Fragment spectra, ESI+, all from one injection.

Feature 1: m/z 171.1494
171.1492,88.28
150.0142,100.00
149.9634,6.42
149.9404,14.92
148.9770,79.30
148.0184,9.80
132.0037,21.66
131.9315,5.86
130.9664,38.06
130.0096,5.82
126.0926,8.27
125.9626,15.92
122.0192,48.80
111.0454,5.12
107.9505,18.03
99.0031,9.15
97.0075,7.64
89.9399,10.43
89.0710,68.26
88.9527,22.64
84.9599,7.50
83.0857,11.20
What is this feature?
The ion is C9H19N2O+. Possibly formed in the source. Much of the strong signal is not assigned to this ion. Observed at 1.5 min.

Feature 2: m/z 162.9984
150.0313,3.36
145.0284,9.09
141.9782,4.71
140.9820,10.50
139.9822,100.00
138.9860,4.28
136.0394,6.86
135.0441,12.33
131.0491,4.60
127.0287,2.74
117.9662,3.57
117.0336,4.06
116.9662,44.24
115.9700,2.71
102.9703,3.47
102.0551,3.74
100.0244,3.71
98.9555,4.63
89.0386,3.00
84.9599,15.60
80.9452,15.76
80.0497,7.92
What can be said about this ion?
Reads as inorganic or metal-containing ion. Observed at 1.5 min.

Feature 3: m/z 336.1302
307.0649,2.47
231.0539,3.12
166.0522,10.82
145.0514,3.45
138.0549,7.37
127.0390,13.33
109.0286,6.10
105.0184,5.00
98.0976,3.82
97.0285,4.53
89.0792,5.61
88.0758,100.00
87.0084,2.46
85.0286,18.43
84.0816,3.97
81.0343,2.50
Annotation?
Best ion formula, uncertain: C13H22NO9+. Observed at 1.5 min.
Peak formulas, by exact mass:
  m/z 85.0286 C4H5O2+
  m/z 88.0758 C4H10NO+
  m/z 97.0285 C5H5O2+
  m/z 105.0184 C3H5O4+
  m/z 109.0286 C6H5O2+
  m/z 127.0390 C6H7O3+
  m/z 138.0549 C7H8NO2+ loss of C6H14O7

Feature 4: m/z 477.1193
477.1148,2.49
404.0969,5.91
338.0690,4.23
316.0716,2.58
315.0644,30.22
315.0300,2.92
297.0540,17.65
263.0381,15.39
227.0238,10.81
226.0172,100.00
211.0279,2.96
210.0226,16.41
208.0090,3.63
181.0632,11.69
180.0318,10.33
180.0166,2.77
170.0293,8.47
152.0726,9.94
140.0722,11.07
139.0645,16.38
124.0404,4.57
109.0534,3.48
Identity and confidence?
Best ion formula, uncertain: C18H25N2O11S+. This scan alone may not settle the call. Observed at 1.6 min.
Peak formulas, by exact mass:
  m/z 170.0293 C3H8NO7+
  m/z 210.0226 C9H8NO3S+
  m/z 226.0172 C9H8NO4S+
  m/z 263.0381 C13H11O4S+
  m/z 297.0540 C12H13N2O5S+ loss of C6H12O6
  m/z 315.0644 C12H15N2O6S+ loss of C6H10O5
  m/z 338.0690 C15H16NO6S+ loss of C3H9NO5
  m/z 477.1148 C18H25N2O11S+ (precursor)

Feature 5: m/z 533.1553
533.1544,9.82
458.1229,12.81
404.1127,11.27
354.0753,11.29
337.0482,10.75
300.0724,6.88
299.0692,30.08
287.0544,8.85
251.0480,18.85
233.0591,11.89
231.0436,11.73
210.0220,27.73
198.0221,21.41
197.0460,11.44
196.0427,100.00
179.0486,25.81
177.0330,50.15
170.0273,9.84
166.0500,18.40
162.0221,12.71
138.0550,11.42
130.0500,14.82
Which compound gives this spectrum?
Likely formula C20H28N4O11S ([M+H]+, ion C20H29N4O11S+). Class: Carboxylic acids and derivatives. Observed at 1.6 min.
Peak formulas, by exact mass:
  m/z 130.0500 C5H8NO3+
  m/z 138.0550 C7H8NO2+
  m/z 162.0221 C5H8NO3S+
  m/z 166.0500 C8H8NO3+
  m/z 170.0273 C7H8NO2S+
  m/z 196.0427 C9H10NO2S+
  m/z 198.0221 C8H8NO3S+
  m/z 210.0220 C9H8NO3S+
  m/z 299.0692 C12H15N2O5S+
  m/z 337.0482 C14H13N2O6S+ loss of C6H16N2O5
  m/z 354.0753 C14H16N3O6S+ loss of C6H13NO5
  m/z 404.1127 C15H22N3O8S+ loss of C5H7NO3
  m/z 458.1229 C18H24N3O9S+ loss of C2H5NO2
  m/z 533.1544 C20H29N4O11S+ (precursor)

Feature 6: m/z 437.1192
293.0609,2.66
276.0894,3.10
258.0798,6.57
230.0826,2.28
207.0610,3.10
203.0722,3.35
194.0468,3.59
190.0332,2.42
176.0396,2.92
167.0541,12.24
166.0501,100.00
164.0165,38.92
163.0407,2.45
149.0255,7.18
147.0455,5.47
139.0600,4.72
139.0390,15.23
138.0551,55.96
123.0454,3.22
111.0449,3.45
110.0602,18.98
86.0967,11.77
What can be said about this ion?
Low-mass fragments fit 139.0390 C7H7O3+, 138.0551 C7H8NO2+, 110.0602 C6H8NO+, 86.0967 C5H12N+. Observed at 1.6 min.

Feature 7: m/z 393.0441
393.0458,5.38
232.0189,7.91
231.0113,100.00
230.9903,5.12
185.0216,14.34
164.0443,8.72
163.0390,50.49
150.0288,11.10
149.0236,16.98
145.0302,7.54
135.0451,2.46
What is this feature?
[M+Na]+ of C15H14O11; best candidate, uncertain: 2-O-Caffeoylhydroxycitric acid, O=C(O)CC(O)(C(=O)O)C(OC(=O)C=Cc1ccc(O)c(O)c1)C(=O)O. Observed at 1.6 min.
Peak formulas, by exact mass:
  m/z 149.0236 C8H5O3+
  m/z 163.0390 C9H7O3+
  m/z 185.0216 C9H6NaO3+
  m/z 231.0113 C6H8NaO8+ loss of C9H6O3
  m/z 393.0458 C15H14NaO11+ (precursor)
Structure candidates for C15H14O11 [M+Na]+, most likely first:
  2-O-Caffeoylhydroxycitric acid, O=C(O)CC(O)(C(=O)O)C(OC(=O)C=Cc1ccc(O)c(O)c1)C(=O)O: 0.59
  none of these: 0.41

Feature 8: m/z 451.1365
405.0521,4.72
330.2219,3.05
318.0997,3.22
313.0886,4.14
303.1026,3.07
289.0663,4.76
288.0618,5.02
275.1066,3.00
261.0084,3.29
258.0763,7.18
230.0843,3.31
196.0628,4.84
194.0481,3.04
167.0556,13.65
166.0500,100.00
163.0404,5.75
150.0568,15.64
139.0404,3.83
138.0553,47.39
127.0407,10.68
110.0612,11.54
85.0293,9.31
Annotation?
Best ion formula, uncertain: C20H23N2O10+. This ion alone may not settle the call. Observed at 1.6 min.
Peak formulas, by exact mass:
  m/z 85.0293 C4H5O2+
  m/z 138.0553 C7H8NO2+
  m/z 166.0500 C8H8NO3+
  m/z 258.0763 C14H12NO4+ loss of C6H11NO6
  m/z 289.0663 C10H13N2O8+ loss of C10H10O2
  m/z 313.0886 C9H17N2O10+ loss of C11H6

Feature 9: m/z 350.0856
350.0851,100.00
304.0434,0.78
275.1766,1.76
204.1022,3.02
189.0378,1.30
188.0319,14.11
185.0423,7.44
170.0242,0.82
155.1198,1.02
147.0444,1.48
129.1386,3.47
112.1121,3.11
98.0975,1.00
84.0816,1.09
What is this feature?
Best ion formula, uncertain: C14H17NNaO8+. Observed at 1.6 min.
Peak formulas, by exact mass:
  m/z 84.0816 C5H10N+
  m/z 98.0975 C6H12N+
  m/z 112.1121 C7H14N+
  m/z 147.0444 C9H7O2+
  m/z 185.0423 C6H10NaO5+ loss of C8H7NO3
  m/z 188.0319 C8H7NNaO3+ loss of C6H10O5
  m/z 204.1022 C12H14NO2+ loss of C2H3NaO6
  m/z 304.0434 C12H11NNaO7+ loss of C2H6O
  m/z 350.0851 C14H17NNaO8+ (precursor)
Structure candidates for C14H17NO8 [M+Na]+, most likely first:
  HBOA + O-Hex, O=C1Nc2ccccc2OC1OC1OC(CO)C(O)C(O)C1O: 0.18
  O=C1Oc2ccccc2NC1OC1OC(CO)C(O)C(O)C1O: 0.06
  none of these: 0.76

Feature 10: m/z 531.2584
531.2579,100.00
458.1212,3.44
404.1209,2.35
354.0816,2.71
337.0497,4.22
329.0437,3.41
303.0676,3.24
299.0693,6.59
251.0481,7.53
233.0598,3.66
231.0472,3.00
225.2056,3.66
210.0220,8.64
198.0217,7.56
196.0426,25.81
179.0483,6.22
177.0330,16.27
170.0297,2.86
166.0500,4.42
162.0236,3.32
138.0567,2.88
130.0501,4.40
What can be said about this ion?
The ion is C28H36N4NaO5+. This ion alone may not settle the call. Observed at 1.6 min.

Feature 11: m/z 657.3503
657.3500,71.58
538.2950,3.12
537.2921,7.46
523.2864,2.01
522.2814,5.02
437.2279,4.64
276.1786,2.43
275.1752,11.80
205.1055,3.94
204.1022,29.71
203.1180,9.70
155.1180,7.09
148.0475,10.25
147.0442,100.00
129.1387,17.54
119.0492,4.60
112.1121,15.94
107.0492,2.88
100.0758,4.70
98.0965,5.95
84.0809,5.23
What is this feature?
Best ion formula, uncertain: C34H49N4O9+. Observed at 1.6 min.
Peak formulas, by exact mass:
  m/z 84.0809 C5H10N+
  m/z 98.0965 C6H12N+
  m/z 100.0758 C5H10NO+
  m/z 112.1121 C7H14N+
  m/z 119.0492 C8H7O+
  m/z 129.1387 C7H17N2+
  m/z 147.0442 C9H7O2+
  m/z 155.1180 C8H15N2O+
  m/z 203.1180 C12H15N2O+
  m/z 204.1022 C12H14NO2+
  m/z 275.1752 C16H23N2O2+
  m/z 437.2279 C22H33N2O7+
  m/z 522.2814 C26H40N3O8+ loss of C8H9NO
  m/z 537.2921 C26H41N4O8+ loss of C8H8O
  m/z 657.3500 C34H49N4O9+ (precursor)
Structure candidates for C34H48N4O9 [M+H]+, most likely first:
  O=C1CC(c2ccc(O)cc2)NCCCNCCCCN(C(=O)C=Cc2ccc(OC3OC(CO)C(O)C(O)C3O)cc2)CCCN1 (in silico): 0.11
  O=C1CC(c2ccc(OC3OC(CO)C(O)C(O)C3O)cc2)NCCCNCCCCN(C(=O)C=Cc2ccc(O)cc2)CCCN1 (in silico): 0.03
  none of these: 0.86

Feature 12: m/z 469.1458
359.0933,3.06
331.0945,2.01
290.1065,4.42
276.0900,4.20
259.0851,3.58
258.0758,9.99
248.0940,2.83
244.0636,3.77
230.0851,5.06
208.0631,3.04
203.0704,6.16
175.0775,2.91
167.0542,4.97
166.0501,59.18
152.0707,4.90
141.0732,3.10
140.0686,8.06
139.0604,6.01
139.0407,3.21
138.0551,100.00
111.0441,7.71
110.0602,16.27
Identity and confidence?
Reads as metal adduct ion. Observed at 1.6 min.

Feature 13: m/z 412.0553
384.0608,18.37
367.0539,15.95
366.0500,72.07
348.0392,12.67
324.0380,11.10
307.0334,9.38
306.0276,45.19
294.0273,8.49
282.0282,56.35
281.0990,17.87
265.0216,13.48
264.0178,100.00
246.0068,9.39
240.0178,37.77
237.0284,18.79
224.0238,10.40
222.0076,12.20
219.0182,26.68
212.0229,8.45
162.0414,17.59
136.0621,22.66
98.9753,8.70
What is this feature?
Precursor loses CO to 384.0608, CH2O2 to 366.0500, CH2O2 + H2O to 348.0392. Observed at 1.7 min.

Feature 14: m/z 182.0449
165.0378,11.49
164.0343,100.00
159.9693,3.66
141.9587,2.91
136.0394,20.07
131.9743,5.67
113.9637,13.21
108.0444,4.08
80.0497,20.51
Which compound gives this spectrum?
Likely DIBOA, O=C1C(O)Oc2ccccc2N1O or a close isomer (C8H7NO4, [M+H]+). Observed at 1.7 min.
Peak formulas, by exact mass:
  m/z 80.0497 C5H6N+ loss of C3H2O4
  m/z 108.0444 C6H6NO+ loss of C2H2O3
  m/z 136.0394 C7H6NO2+ loss of CH2O2
  m/z 164.0343 C8H6NO3+ loss of H2O
Structure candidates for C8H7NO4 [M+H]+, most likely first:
  DIBOA, O=C1C(O)Oc2ccccc2N1O: 0.37
  O=C1Nc2ccc(O)cc2OC1O: 0.04
  none of these: 0.59

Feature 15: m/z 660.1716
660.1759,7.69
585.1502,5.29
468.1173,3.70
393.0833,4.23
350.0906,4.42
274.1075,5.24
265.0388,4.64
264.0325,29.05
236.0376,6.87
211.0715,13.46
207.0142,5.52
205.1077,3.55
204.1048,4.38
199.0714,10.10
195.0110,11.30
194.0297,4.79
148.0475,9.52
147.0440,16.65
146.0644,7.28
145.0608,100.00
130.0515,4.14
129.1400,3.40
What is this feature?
Likely formula C26H33N3O15S ([M+H]+, ion C26H34N3O15S+). Class: Carboxylic acids and derivatives. This scan alone may not settle the call. Observed at 1.7 min.
Peak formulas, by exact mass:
  m/z 145.0608 C5H9N2O3+
  m/z 147.0440 C9H7O2+
  m/z 194.0297 C5H8NO7+
  m/z 195.0110 C9H7O3S+
  m/z 199.0714 C8H11N2O4+
  m/z 204.1048 C9H18NO2S+
  m/z 207.0142 C6H7O8+
  m/z 211.0715 C9H11N2O4+
  m/z 236.0376 C11H10NO3S+
  m/z 264.0325 C12H10NO4S+
  m/z 350.0906 C13H20NO8S+
  m/z 660.1759 C26H34N3O15S+ (precursor)

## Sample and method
Source: Zea mays
MS platform: Q-Exactive
Preparation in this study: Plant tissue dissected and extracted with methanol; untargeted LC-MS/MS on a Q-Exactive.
Treatment: untreated control
Extract: methanol
Material: corn plant tissue
Project: Corn-Bacillus Interaction V
Accession: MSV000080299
